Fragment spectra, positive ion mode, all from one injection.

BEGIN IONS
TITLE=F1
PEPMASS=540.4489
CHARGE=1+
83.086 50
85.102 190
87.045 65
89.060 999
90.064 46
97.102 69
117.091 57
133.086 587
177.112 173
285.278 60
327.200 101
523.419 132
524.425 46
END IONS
Fragment formulas: 523.419 C28H59O8+, 327.200 C14H31O8+, 97.102 C7H13+, 85.102 C6H13+. Tentatively CCCCCCCCCCCCCCOCCOCCOCCOCCOCCOCCOCCO or a related isomer (C28H58O8, [M+NH4]+). Class: Organooxygen compounds. Eluted at 6.0 min.
Possible structures for C28H58O8 [M+NH4]+ (probability): CCCCCCCCCCCCCCOCCOCCOCCOCCOCCOCCOCCO: 0.53 | something else: 0.47

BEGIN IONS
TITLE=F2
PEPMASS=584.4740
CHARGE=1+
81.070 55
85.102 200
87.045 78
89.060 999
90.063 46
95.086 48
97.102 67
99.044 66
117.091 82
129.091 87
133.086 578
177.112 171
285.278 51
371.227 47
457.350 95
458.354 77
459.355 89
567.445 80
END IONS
Ion C30H66NO9+, likely [M+NH4]+ of C30H62O9; structure open. Class: Organooxygen compounds. This scan alone may not settle the call. Eluted at 6.0 min.
Possible structures for C30H62O9 [M+NH4]+ (probability): CCCCCCCCCCCCCCOCCOCCOCCOCCOCCOCCOCCOCCO: 0.42 | something else: 0.58

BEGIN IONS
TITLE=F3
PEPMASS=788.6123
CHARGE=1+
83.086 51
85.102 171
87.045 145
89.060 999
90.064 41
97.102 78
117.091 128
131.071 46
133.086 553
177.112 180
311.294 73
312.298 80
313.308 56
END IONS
Main product ions: 177.112 C8H17O4+, 133.086 C6H13O3+, 117.091 C6H13O2+, 89.060 C4H9O2+, 87.045 C4H7O2+, 85.102 C6H13+. Tentatively CCCCCCCCCCCCCCCCOCCOCCOCCOCCOCCOCCOCCOCCOCCOCCOCCOCCO or a related isomer (C40H82O13, [M+NH4]+). Class: Organooxygen compounds. Eluted at 6.0 min.
Possible structures for C40H82O13 [M+NH4]+ (probability): CCCCCCCCCCCCCCCCOCCOCCOCCOCCOCCOCCOCCOCCOCCOCCOCCOCCO: 0.38 | CCCCCCCCC(CCCCCC)COCCOCCOCCOCCOCCOCCOCCOCCOCCOCCOCCOCCO: 0.05 | CCCCCCCCCCCCC(CC)COCCOCCOCCOCCOCCOCCOCCOCCOCCOCCOCCOCCO: 0.04 | something else: 0.53

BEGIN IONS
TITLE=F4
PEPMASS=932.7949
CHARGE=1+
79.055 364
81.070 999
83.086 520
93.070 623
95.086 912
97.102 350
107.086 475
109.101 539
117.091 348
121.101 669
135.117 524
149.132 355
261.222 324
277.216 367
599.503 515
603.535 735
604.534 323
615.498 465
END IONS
Main product ions: 603.535 C39H71O4+, 95.086 C7H11+, 81.070 C6H9+. Best ion formula, uncertain: C57H106NO8+. Eluted at 6.3 min.

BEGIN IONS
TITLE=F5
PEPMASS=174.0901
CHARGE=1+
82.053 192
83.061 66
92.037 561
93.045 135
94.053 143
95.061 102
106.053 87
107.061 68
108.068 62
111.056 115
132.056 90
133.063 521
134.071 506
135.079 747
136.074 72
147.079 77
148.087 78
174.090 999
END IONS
Mass differences fit HCN to 147.079. Small ions: 132.056 C7H6N3+, 107.061 C6H7N2+. Eluted at 6.2 min.

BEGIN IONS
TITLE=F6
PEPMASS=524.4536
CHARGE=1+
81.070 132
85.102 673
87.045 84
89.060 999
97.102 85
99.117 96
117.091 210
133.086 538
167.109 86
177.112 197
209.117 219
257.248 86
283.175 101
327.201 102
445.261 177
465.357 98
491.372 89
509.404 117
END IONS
Ion C28H62NO7+, likely [M+NH4]+ of C28H58O7; structure open. Class: Organooxygen compounds. This scan alone may not settle the call. Eluted at 6.0 min.
Possible structures for C28H58O7 [M+NH4]+ (probability): CCCCCCCCCCOCC(C)OCC(C)OCC(C)OCC(C)OCC(C)OCC(C)O (in silico): 0.09 | CCCCCCCCCCCCCCCCOCCOCCOCCOCCOCCOCCO: 0.04 | CCCCCCCCCCCCCOCC(C)OCC(C)OCC(C)OCCOCCOCCO: 0.03 | something else: 0.84

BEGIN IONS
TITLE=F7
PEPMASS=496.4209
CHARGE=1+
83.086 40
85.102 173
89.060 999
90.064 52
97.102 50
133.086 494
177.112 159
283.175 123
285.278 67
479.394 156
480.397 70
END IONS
Tentatively 3,6,9,12,15,18-Hexaoxadotriacontan-1-ol, CCCCCCCCCCCCCCOCCOCCOCCOCCOCCOCCO or a related isomer (C26H54O7, [M+NH4]+). Class: Organooxygen compounds. Eluted at 6.0 min.
Possible structures for C26H54O7 [M+NH4]+ (probability): 3,6,9,12,15,18-Hexaoxadotriacontan-1-ol, CCCCCCCCCCCCCCOCCOCCOCCOCCOCCOCCO: 0.59 | something else: 0.41

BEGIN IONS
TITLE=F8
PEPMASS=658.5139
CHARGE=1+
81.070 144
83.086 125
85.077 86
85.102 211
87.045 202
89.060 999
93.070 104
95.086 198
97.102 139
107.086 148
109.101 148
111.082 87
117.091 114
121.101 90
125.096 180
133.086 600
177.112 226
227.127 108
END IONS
Main product ions: 177.112 C8H17O4+, 133.086 C6H13O3+, 95.086 C7H11+, 89.060 C4H9O2+, 87.045 C4H7O2+, 85.102 C6H13+. Best ion formula, uncertain: C33H72NO11+. Eluted at 5.8 min.
Possible structures for C33H68O11 [M+NH4]+ (probability): C13-Alcohol-10-ethoxylate, CCCCCCCCCCCCCOCCOCCOCCOCCOCCOCCOCCOCCOCCOCCO: 0.25 | CC(C)CCCCCCCCCCOCCOCCOCCOCCOCCOCCOCCOCCOCCOCCO: 0.03 | something else: 0.72

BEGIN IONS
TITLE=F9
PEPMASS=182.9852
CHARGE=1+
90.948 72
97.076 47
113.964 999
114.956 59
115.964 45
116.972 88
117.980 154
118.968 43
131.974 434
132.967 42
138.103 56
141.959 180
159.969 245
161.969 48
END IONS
Reads as inorganic or metal-containing ion. Eluted at 6.2 min.

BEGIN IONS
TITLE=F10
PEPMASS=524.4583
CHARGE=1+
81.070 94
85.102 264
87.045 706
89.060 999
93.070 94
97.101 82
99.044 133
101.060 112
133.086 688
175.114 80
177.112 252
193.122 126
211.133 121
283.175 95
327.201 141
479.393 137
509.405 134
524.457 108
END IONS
Small ions: 101.060 C5H9O2+, 99.044 C5H7O2+, 97.101 C7H13+, 93.070 C7H9+, 89.060 C4H9O2+, 87.045 C4H7O2+, 85.102 C6H13+, 81.070 C6H9+. Commonly read as 89.060 (polyethylene glycol unit), though other structures fit. Eluted at 5.8 min.

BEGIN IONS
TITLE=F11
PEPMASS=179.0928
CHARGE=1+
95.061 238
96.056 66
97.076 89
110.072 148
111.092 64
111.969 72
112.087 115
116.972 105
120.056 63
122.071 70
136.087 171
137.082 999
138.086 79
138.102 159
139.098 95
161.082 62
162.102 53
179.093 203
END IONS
Ion C8H11N4O+, likely [M+H]+ of C8H10N4O; structure open. Eluted at 6.1 min.

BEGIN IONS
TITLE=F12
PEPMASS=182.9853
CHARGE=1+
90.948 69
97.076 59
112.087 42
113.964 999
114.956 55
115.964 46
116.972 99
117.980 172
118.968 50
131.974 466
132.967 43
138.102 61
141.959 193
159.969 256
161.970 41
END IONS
Reads as inorganic or metal-containing ion. Eluted at 6.3 min.

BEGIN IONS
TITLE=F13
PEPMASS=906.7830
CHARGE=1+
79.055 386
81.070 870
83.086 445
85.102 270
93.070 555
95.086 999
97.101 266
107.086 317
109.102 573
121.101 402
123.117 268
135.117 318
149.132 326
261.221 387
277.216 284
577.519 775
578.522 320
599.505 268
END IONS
Small ions: 149.132 C11H17+, 135.117 C10H15+, 109.102 C8H13+, 95.086 C7H11+, 93.070 C7H9+, 83.086 C6H11+, 81.070 C6H9+, 79.055 C6H7+. Eluted at 6.2 min.

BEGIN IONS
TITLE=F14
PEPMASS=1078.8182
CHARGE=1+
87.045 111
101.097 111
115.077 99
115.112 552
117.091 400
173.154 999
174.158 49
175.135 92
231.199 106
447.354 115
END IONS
Small ions: 117.091 C6H13O2+, 115.112 C7H15O+. Eluted at 6.3 min.

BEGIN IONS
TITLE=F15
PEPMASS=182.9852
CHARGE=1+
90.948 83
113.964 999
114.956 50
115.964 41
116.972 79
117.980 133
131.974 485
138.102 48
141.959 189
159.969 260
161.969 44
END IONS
Reads as inorganic or metal-containing ion. Eluted at 6.1 min.

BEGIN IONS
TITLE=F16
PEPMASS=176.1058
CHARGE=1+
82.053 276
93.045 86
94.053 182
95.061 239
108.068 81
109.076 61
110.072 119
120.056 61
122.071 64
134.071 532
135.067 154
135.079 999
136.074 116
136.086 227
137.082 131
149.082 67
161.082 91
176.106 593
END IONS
Small ions: 136.086 C7H10N3+, 134.071 C7H8N3+, 120.056 C6H6N3+, 109.076 C6H9N2+. Eluted at 6.1 min.

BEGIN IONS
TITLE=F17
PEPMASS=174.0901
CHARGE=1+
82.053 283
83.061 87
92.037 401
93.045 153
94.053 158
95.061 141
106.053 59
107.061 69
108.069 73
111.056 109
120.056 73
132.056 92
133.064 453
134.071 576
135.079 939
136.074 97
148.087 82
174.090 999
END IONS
Small ions: 134.071 C7H8N3+, 132.056 C7H6N3+, 107.061 C6H7N2+. Eluted at 6.3 min.

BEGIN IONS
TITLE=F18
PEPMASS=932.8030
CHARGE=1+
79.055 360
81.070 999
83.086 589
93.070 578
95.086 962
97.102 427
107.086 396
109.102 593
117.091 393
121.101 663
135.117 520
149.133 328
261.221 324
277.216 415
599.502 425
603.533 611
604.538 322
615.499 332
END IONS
Small ions: 135.117 C10H15+, 109.102 C8H13+, 107.086 C8H11+, 97.102 C7H13+, 95.086 C7H11+, 93.070 C7H9+, 83.086 C6H11+, 81.070 C6H9+. Eluted at 6.2 min.

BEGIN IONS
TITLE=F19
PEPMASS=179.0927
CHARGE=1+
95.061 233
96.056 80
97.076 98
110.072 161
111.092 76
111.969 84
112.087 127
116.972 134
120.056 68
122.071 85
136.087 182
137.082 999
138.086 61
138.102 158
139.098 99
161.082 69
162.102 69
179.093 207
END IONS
Ion C8H11N4O+, likely [M+H]+ of C8H10N4O; structure open. Eluted at 6.3 min.

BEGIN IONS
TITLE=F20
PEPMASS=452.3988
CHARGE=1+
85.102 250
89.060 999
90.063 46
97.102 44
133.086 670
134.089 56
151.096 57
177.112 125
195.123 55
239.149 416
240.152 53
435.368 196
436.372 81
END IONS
Small ions: 89.060 C4H9O2+, 85.102 C6H13+. Commonly read as 89.060 (polyethylene glycol unit), though other structures fit. Eluted at 5.7 min.

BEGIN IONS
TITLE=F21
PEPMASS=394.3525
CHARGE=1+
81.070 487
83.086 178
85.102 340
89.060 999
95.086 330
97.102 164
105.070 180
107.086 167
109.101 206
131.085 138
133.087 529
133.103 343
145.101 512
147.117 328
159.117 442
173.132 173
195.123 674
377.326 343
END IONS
Best ion formula, uncertain: C21H48NO5+. Eluted at 5.8 min.
Possible structures for C21H44O5 [M+NH4]+ (probability): 2-[2-[2-(2-tridecoxyethoxy)ethoxy]ethoxy]ethanol, CCCCCCCCCCCCCOCCOCCOCCOCCO: 0.20 | something else: 0.80

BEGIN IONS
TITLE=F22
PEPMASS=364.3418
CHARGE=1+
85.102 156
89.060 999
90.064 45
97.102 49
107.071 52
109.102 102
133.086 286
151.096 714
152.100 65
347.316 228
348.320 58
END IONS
Assigned ions: 347.316 C20H43O4+, 151.096 C6H15O4+. Tentatively 2-[2-(2-tetradecoxyethoxy)ethoxy]ethanol, CCCCCCCCCCCCCCOCCOCCOCCO or a related isomer (C20H42O4, [M+NH4]+). Class: Organooxygen compounds. Eluted at 5.9 min.
Possible structures for C20H42O4 [M+NH4]+ (probability): 2-[2-(2-tetradecoxyethoxy)ethoxy]ethanol, CCCCCCCCCCCCCCOCCOCCOCCO: 0.61 | something else: 0.39

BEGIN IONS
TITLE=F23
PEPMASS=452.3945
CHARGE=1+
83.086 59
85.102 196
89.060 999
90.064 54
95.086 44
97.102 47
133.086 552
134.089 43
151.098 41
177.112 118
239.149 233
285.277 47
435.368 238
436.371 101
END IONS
Tentatively CCCCCCCCCCCCCCOCCOCCOCCOCCOCCO or a related isomer (C24H50O6, [M+NH4]+). Class: Organooxygen compounds. Eluted at 6.0 min.
Possible structures for C24H50O6 [M+NH4]+ (probability): CCCCCCCCCCCCCCOCCOCCOCCOCCOCCO: 0.54 | something else: 0.46

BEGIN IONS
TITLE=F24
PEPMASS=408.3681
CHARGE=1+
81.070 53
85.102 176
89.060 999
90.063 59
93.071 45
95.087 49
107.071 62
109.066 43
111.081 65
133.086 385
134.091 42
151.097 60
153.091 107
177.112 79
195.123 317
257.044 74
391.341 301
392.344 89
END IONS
Main product ions: 391.341 C22H47O5+, 195.123 C8H19O5+, 153.091 C9H13O2+, 111.081 C7H11O+, 107.071 C4H11O3+, 85.102 C6H13+. Tentatively 2-[2-[2-(2-tetradecoxyethoxy)ethoxy]ethoxy]ethanol, CCCCCCCCCCCCCCOCCOCCOCCOCCO or a related isomer (C22H46O5, [M+NH4]+). Class: Organooxygen compounds. Eluted at 6.0 min.
Possible structures for C22H46O5 [M+NH4]+ (probability): 2-[2-[2-(2-tetradecoxyethoxy)ethoxy]ethoxy]ethanol, CCCCCCCCCCCCCCOCCOCCOCCOCCO: 0.69 | something else: 0.31

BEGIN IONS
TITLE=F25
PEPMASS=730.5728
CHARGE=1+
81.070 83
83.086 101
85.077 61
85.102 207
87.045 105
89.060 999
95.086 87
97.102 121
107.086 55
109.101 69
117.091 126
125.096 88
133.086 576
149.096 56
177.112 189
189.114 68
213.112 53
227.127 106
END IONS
Tentatively CCCCCCCCCCCCCCCOCCOCCOCCOCCOCCOCCOCCOCCOCCOCCOCCO or a related isomer (C37H76O12, [M+NH4]+). Class: Organooxygen compounds. Eluted at 5.9 min.
Possible structures for C37H76O12 [M+NH4]+ (probability): CCCCCCCCCCCCCCCOCCOCCOCCOCCOCCOCCOCCOCCOCCOCCOCCO: 0.41 | something else: 0.59

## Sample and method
Listed for the study as a whole: Homo sapiens, environmental samples
MS platform: Orbitrap (Q-Exactive)
Preparation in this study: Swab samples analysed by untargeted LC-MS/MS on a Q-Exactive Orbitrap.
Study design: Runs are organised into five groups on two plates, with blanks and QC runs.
Sample metadata: material: swab
Accession: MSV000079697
